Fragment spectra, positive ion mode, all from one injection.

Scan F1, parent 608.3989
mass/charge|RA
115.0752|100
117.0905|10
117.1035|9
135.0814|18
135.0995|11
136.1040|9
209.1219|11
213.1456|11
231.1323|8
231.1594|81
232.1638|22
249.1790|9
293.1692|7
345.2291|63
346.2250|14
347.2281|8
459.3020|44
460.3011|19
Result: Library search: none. No formula scored well. Fragments with one fitting formula: 135.0814 C9H11O+, 117.1035 C5H13N2O+. Elutes at 5.1 min.

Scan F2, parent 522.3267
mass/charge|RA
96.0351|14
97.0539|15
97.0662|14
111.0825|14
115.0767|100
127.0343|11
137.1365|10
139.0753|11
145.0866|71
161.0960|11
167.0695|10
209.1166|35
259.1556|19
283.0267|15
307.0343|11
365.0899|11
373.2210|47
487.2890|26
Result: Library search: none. No formula scored well. Neutral losses: H2O + NH3 to 487.2890. Fragments with one fitting formula: 115.0767 C6H11O2+, 97.0662 C6H9O+. Elutes at 5.1 min.

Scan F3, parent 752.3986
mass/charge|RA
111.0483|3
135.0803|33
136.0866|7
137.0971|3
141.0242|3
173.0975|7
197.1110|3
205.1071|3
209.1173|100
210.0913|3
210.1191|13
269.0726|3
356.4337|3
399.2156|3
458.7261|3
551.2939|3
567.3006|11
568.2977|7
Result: C42H58NO11+; most likely C42H54O11 as [M+NH4]+. No structure assigned. Class: Benzene and substituted derivatives. Estimated probability 0.81. Elutes at 5.1 min.
Fragment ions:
  135.0803: C9H11O+
  173.0975: C12H13O+
  209.1173: C12H17O3+
  567.3006: C33H43O8+ loss of C9H15NO3
Structure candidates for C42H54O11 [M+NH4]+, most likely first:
  CC(C)(c1ccc(OCC(O)CO)cc1)c1ccc(OCC(O)COCC(O)COc2ccc(C(C)(C)c3ccc(OCC(O)CO)cc3)cc2)cc1 (in silico) (15%)
  CC(C)(c1ccc(OCC(O)CO)cc1)c1ccc(OCC(O)COC(CO)COc2ccc(C(C)(C)c3ccc(OCC(O)CO)cc3)cc2)cc1 (7%)
  none of these (78%)

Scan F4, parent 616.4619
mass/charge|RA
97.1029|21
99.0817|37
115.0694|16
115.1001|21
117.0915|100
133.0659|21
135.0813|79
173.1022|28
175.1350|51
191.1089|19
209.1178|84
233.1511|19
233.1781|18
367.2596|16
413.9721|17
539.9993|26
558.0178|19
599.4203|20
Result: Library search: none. No formula scored well. Fragments with one fitting formula: 173.1022 C6H13N4O2+, 99.0817 C6H11O+. Elutes at 5.2 min.

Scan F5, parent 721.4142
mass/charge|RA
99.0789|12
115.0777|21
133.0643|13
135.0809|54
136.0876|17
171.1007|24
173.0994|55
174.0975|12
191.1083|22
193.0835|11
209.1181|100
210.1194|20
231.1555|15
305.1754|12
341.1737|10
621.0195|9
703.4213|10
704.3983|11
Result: Tentative composition C39H61O12+. Estimated probability 0.82. Elutes at 5.3 min.
Fragment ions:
  133.0643: C9H9O+
  135.0809: C9H11O+
  171.1007: C9H15O3+
  191.1083: C12H15O2+
  209.1181: C12H17O3+
  305.1754: C18H25O4+
  341.1737: C21H25O4+
Structure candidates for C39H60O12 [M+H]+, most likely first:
  CC(COCC1CO1)OCC(C)OCC(O)COc1ccc(C(C)(C)c2ccc(OCC(O)COCC(C)OCC(C)OCC3CO3)cc2)cc1 (20%)
  none of these (80%)

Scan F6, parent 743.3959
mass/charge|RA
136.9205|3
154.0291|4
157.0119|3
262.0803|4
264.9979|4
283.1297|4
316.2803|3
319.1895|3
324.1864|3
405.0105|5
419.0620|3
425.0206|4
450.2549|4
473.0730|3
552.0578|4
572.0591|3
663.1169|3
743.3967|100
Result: Tentative composition C39H60NaO12+. Another ion of the same compound would help confirm this. Elutes at 5.4 min.

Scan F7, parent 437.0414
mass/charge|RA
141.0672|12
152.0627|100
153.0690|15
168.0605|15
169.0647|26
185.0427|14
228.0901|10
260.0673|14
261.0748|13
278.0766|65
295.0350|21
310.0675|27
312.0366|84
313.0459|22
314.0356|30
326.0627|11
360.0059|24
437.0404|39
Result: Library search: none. Ranked ion formulas (unconfirmed): C19H12F3N2O5S+ 0.50. Elutes at 5.4 min.

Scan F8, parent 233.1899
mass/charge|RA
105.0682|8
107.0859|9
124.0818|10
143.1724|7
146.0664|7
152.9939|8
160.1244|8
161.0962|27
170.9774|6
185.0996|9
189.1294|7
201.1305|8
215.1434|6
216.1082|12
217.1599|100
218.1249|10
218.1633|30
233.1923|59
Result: Tentative composition C16H25O+. Estimated probability 0.55. Elutes at 5.7 min.
Fragment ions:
  107.0859: C8H11+ loss of C8H14O
  161.0962: C11H13O+ loss of C5H12
  217.1599: C15H21O+ loss of CH4
  233.1923: C16H25O+ precursor

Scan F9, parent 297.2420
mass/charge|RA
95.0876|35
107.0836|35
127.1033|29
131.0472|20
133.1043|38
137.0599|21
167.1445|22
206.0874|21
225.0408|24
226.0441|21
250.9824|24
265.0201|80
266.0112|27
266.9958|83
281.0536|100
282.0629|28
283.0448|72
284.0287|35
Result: Tentative composition C18H33O3+. Much of the strong signal is not assigned to this ion. Elutes at 5.7 min.

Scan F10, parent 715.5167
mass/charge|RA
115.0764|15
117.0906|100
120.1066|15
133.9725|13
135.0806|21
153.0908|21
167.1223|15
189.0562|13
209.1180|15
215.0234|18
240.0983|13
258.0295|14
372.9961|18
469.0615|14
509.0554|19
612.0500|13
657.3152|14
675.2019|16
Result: Tentative composition C36H75O13+. This scan alone may not settle the call. Elutes at 5.8 min.

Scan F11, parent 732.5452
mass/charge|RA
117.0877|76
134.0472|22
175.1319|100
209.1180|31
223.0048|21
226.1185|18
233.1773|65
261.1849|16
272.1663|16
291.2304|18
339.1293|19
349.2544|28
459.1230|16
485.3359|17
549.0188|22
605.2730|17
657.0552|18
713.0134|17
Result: Tentative composition C36H78NO13+. Elutes at 5.8 min.

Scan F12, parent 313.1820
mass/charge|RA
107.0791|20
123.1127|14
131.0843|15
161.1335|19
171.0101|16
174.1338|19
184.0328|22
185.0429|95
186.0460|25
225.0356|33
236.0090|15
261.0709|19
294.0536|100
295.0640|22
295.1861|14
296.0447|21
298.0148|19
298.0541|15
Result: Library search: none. No formula scored well. Fragments with one fitting formula: 174.1338 C6H16N5O+, 161.1335 C12H17+. Elutes at 5.8 min.

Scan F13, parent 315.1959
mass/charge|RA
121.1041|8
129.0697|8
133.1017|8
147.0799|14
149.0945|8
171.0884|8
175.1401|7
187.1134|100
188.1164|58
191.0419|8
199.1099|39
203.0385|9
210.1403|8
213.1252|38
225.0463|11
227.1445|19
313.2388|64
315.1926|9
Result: [M+H]+ of C20H26O3; a weak lead is CC(C)c1ccc2c(c1)C(=O)CC1C(C)(C(=O)O)CCCC21C or something close to it. Elutes at 5.9 min.

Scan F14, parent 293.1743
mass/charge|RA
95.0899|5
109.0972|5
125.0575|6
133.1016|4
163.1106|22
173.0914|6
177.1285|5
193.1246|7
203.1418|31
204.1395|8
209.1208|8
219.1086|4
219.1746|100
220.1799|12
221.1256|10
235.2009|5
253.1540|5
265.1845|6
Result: Tentative composition C17H25O4+. Estimated probability 0.78. Elutes at 5.9 min.
Fragment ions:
  133.1016: C10H13+ loss of C7H12O4
  163.1106: C11H15O+ loss of C6H10O3
  177.1285: C12H17O+ loss of C5H8O3
  203.1418: C14H19O+ loss of C3H6O3
  219.1746: C15H23O+ loss of C2H2O3

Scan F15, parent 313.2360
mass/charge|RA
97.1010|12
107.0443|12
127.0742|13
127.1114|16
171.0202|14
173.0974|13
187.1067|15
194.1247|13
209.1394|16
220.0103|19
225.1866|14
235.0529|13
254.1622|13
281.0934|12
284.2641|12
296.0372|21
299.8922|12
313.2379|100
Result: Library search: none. No formula scored well. Neutral losses: C3H9N to 254.1622. Fragments with one fitting formula: 97.1010 C7H13+. Elutes at 5.9 min.

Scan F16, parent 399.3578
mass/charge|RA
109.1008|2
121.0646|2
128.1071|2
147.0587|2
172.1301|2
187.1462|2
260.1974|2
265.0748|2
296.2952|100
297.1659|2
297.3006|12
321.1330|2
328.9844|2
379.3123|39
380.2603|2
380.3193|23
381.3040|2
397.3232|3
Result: Likely pendecamaine, CCCCCCCCCCCCCCCC(=O)NCCC[N+](C)(C)CC(=O)[O-] or a close isomer (C23H46N2O3, [M+H]+). Estimated probability 0.78. Elutes at 6.0 min.
Fragment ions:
  296.2952: C19H38NO+ loss of C4H9NO2
Structure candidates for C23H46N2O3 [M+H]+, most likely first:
  pendecamaine, CCCCCCCCCCCCCCCC(=O)NCCC[N+](C)(C)CC(=O)[O-] (78%)
  none of these (22%)

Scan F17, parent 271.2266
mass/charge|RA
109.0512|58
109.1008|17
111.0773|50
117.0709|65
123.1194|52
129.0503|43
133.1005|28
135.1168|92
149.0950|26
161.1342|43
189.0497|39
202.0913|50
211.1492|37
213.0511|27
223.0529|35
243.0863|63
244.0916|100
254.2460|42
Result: Tentative composition C16H31O3+. The call may need more than this one scan. Elutes at 6.0 min.

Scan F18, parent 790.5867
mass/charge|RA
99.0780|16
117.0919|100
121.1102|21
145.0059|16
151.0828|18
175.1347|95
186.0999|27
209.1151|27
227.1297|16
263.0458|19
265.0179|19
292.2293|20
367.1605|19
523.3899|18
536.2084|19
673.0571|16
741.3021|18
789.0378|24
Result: Tentative composition C39H84NO14+. The call may need more than this one scan. Elutes at 6.1 min.

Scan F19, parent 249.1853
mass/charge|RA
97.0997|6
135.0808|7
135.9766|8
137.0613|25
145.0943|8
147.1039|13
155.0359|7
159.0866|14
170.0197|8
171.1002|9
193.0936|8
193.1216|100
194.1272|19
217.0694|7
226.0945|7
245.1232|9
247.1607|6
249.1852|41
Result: Tentative composition C16H25O2+. Estimated probability 0.68. Elutes at 6.1 min.
Fragment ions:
  135.0808: C9H11O+ loss of C7H14O
  193.1216: C12H17O2+ loss of C4H8
  249.1852: C16H25O2+ precursor
Structure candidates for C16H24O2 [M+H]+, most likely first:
  3',5'-Bis(tert-butyl)-4'-hydroxyacetophenone, CC(=O)c1cc(C(C)(C)C)c(O)c(C(C)(C)C)c1 (17%)
  5-tert-butyl-2,2,7-trimethyl-3,4-dihydrochromen-6-ol, Cc1cc2c(c(C(C)(C)C)c1O)CCC(C)(C)O2 (3%)
  7-tert-butyl-2,2,8-trimethyl-3,4-dihydrochromen-6-ol, Cc1c2c(cc(O)c1C(C)(C)C)CCC(C)(C)O2 (3%)
  none of these (77%)

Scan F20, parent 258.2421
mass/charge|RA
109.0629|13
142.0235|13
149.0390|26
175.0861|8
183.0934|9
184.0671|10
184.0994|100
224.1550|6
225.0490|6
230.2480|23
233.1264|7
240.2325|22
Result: Tentative composition C15H32NO2+. Much of the strong signal is not assigned to this ion. Elutes at 6.1 min.

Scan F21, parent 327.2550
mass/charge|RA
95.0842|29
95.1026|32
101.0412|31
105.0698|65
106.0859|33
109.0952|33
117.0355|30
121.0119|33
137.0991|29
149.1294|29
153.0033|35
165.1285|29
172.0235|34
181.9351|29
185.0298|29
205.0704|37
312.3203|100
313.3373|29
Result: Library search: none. No formula scored well. Fragments with one fitting formula: 165.1285 C11H17O+, 106.0859 C4H12NO2+, 105.0698 C8H9+. Elutes at 6.1 min.

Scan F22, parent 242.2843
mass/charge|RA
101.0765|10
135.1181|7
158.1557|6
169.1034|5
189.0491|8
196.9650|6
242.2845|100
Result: Tentative composition C16H36N+. Elutes at 6.2 min.

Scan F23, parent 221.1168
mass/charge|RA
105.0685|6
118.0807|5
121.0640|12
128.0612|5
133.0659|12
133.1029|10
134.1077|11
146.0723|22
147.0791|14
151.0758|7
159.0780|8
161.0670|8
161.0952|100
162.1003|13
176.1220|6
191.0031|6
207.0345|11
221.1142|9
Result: C13H17O3+; most likely C13H16O3 as [M+H]+. No structure assigned. Estimated probability 0.79. Elutes at 6.3 min.
Fragment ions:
  121.0640: C8H9O+ loss of C5H8O2
  133.0659: C9H9O+ loss of C4H8O2
  151.0758: C9H11O2+ loss of C4H6O
  161.0952: C11H13O+ loss of C2H4O2

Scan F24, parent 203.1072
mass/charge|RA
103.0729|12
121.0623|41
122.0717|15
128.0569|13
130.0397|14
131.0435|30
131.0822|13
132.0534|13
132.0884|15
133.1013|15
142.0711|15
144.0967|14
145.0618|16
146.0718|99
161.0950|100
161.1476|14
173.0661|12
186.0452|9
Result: C13H15O2+; most likely C13H14O2 as [M+H]+. No structure assigned. Estimated probability 0.83. Elutes at 6.3 min.
Fragment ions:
  133.1013: C10H13+ loss of C3H2O2
  161.0950: C11H13O+ loss of C2H2O

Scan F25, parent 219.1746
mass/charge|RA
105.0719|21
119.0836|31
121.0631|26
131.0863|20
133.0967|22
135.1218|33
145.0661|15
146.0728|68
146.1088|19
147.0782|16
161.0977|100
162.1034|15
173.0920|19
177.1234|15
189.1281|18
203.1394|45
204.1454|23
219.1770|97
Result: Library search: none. No formula scored well. Fragments with one fitting formula: 131.0863 C10H11+. Elutes at 6.3 min.

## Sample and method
Mass spectrometer: maXis
This injection: run type: blank; method: C18 reversed phase, ESI positive, maXis Q-TOF
Title: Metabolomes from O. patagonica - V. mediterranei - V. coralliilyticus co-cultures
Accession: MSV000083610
